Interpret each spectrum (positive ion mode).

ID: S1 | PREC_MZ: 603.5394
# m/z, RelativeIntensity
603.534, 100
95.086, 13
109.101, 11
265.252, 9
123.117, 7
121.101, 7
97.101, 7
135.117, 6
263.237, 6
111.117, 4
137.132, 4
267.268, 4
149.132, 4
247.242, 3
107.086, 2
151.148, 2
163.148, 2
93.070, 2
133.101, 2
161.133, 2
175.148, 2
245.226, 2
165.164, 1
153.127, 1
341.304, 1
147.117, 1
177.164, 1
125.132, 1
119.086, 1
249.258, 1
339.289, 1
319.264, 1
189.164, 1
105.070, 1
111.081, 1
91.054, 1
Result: Fragments with one fitting formula: 165.164 C12H21+, 163.148 C12H19+, 161.133 C12H17+, 153.127 C10H17O+, 151.148 C11H19+, 149.132 C11H17+, 147.117 C11H15+, 137.132 C10H17+, 135.117 C10H15+, 133.101 C10H13+, 125.132 C9H17+, 123.117 C9H15+, 121.101 C9H13+, 119.086 C9H11+, 111.117 C8H15+, 109.101 C8H13+, 107.086 C8H11+, 97.101 C7H13+, 95.086 C7H11+, 93.070 C7H9+. Candidate ion formulas, none certain: C36H75O4S+ (100% of fragment height). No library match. RT = 50.6 min

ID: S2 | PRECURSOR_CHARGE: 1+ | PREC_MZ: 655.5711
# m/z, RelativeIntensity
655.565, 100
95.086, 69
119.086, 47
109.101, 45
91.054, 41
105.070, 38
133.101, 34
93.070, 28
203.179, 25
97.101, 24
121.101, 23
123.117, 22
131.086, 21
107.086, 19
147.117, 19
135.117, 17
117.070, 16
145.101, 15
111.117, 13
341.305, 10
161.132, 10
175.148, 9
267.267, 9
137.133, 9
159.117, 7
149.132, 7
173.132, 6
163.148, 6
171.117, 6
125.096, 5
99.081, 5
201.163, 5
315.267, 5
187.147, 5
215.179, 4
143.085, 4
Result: Fragments with one fitting formula: 173.132 C13H17+, 171.117 C13H15+, 163.148 C12H19+, 161.132 C12H17+, 159.117 C12H15+, 149.132 C11H17+, 147.117 C11H15+, 145.101 C11H13+, 143.085 C11H11+, 137.133 C10H17+, 135.117 C10H15+, 133.101 C10H13+, 131.086 C10H11+, 125.096 C8H13O+, 123.117 C9H15+, 121.101 C9H13+, 119.086 C9H11+, 117.070 C9H9+, 111.117 C8H15+, 109.101 C8H13+, 107.086 C8H11+, 105.070 C8H9+, 99.081 C6H11O+, 97.101 C7H13+, 95.086 C7H11+, 93.070 C7H9+, 91.054 C7H7+. Commonly read as 91.054 (benzyl or tropylium), though other structures fit. No formula scored well. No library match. RT = 50.6 min

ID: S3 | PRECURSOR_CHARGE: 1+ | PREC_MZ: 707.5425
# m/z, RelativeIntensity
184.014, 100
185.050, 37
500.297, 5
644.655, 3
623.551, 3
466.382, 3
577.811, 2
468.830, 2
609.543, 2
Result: Best ion formula, uncertain: C38H77NO8P+. The selected precursor is its M+1 isotope peak. RT = 51.4 min

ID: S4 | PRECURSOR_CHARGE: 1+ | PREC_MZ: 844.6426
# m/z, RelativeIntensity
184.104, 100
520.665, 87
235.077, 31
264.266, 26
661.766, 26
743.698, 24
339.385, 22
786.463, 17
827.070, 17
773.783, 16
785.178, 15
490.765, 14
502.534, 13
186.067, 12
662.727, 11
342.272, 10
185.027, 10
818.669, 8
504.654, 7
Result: Best ion formula, uncertain: C47H91NO9P+. A better scan would help confirm this. Much of the strong signal is not assigned to this ion. RT = 51.7 min

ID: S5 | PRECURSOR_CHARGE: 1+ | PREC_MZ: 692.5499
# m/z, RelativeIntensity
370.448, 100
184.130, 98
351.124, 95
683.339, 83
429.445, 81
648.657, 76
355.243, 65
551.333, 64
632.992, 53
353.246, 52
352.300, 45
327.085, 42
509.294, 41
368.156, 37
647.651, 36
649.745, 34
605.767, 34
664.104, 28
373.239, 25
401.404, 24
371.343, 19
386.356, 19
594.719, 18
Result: Best ion formula, uncertain: C38H77NO7P+. The selected precursor is its M+2 isotope peak. RT = 51.7 min

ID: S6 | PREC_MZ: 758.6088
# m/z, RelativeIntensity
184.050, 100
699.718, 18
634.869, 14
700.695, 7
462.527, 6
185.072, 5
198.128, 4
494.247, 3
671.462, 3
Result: Candidate ion formulas, none certain: C43H85NO7P+ (45% of fragment height). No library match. RT = 55.7 min

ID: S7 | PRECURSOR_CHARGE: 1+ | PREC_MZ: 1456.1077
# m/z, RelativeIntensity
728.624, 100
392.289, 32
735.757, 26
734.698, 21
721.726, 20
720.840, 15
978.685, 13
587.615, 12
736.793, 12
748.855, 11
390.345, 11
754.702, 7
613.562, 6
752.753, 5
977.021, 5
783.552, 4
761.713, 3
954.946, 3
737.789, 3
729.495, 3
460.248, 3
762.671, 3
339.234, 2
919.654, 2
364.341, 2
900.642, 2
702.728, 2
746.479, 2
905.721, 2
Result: Ion formula C82H157N2O14P2+; adduct and structure open. This ion alone may not settle the call. Much of the strong signal is not assigned to this ion. RT = 57.4 min

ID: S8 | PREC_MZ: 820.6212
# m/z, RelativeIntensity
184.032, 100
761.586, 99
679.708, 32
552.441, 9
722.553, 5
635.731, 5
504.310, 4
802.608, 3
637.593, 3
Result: Best ion formula, uncertain: C48H87NO7P+. Estimated probability 0.55. RT = 57.8 min.
Peaks: 761.586 = C46H82O6P+

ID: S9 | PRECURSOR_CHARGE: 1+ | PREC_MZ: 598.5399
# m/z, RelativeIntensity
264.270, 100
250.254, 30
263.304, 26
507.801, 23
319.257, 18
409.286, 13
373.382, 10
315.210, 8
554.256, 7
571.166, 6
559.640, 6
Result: Best ion formula, uncertain: C36H72NO5+. RT = 58.4 min

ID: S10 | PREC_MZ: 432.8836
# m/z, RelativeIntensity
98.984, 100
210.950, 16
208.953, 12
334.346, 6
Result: Reads as inorganic or metal-containing ion. Estimated probability 0.80. RT = 58.5 min

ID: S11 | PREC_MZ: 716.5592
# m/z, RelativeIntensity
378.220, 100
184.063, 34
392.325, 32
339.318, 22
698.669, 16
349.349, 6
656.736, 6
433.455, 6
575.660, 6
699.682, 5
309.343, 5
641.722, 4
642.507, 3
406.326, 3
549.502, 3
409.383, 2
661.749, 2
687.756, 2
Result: C40H79NO7P+; most likely C40H78NO7P as [M+H]+. No structure assigned. A better scan would help confirm this. Estimated probability 0.93. RT = 58.6 min

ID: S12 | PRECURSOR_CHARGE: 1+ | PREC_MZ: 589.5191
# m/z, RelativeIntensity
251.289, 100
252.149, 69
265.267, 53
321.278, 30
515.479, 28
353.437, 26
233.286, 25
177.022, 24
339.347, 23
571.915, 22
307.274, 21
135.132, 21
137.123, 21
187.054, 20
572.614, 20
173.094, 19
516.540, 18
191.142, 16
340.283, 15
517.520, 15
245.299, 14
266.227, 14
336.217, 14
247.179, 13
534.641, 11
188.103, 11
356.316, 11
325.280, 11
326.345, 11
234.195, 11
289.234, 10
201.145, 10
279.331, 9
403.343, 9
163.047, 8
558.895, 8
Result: Ion formula C38H69O4+; adduct and structure open. A better scan would help confirm this. RT = 58.8 min

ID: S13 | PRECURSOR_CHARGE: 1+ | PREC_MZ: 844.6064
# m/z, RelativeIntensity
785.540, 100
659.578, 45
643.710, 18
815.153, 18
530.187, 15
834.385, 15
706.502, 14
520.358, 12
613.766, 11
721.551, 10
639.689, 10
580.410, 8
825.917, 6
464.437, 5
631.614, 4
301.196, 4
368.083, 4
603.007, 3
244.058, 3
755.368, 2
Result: Best ion formula, uncertain: C44H88NNaO10P+. This ion alone may not settle the call. Much of the strong signal is not assigned to this ion. RT = 59.7 min

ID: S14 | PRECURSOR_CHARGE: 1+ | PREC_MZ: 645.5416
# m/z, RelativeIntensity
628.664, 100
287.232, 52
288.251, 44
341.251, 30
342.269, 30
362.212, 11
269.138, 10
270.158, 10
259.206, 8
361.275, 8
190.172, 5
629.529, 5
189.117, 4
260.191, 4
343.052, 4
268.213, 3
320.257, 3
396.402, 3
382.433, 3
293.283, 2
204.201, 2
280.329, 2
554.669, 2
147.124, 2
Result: Ion formula C41H73O5+; adduct and structure open. A better scan would help confirm this. Much of the strong signal is not assigned to this ion. RT = 60.3 min

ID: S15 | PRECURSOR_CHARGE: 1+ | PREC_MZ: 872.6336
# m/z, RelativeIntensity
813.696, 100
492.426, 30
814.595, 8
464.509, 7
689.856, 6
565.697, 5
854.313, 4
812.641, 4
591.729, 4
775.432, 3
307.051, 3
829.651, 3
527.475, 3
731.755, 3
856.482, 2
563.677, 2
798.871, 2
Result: Best ion formula, uncertain: C48H91NO10P+. A better scan would help confirm this. Much of the strong signal is not assigned to this ion. RT = 60.7 min

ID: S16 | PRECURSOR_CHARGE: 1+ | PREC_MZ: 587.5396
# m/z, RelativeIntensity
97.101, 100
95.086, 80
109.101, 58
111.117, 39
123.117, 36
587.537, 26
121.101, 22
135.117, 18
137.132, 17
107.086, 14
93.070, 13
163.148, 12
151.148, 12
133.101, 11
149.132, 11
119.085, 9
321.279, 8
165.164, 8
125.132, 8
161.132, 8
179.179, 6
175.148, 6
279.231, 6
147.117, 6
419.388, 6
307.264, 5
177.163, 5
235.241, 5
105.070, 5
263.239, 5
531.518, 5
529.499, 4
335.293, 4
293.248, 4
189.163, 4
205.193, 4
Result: Best ion formula, uncertain: C39H71O3+. RT = 61.2 min.
Peaks: 587.537 = C39H71O3+ precursor; 529.499 = C36H65O2+; 419.388 = C28H51O2+; 335.293 = C22H39O2+; 321.279 = C21H37O2+; 307.264 = C20H35O2+; 293.248 = C19H33O2+; 279.231 = C18H31O2+; 235.241 = C17H31+; 179.179 = C13H23+; 177.163 = C13H21+; 175.148 = C13H19+; 165.164 = C12H21+; 163.148 = C12H19+; 161.132 = C12H17+; 151.148 = C11H19+; 149.132 = C11H17+; 147.117 = C11H15+; 137.132 = C10H17+; 135.117 = C10H15+; 133.101 = C10H13+; 125.132 = C9H17+; 123.117 = C9H15+; 121.101 = C9H13+; 119.085 = C9H11+; 111.117 = C8H15+; 109.101 = C8H13+; 107.086 = C8H11+; 105.070 = C8H9+; 97.101 = C7H13+; 95.086 = C7H11+; 93.070 = C7H9+

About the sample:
Sample origin: Homo sapiens
Instrument: LTQ Orbitrap Velos
Strain: Calu-3
Extract: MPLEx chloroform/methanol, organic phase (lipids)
Time: 36 h
Treatment: mock infection
Material: cultured lung cells, lipid extract
Method: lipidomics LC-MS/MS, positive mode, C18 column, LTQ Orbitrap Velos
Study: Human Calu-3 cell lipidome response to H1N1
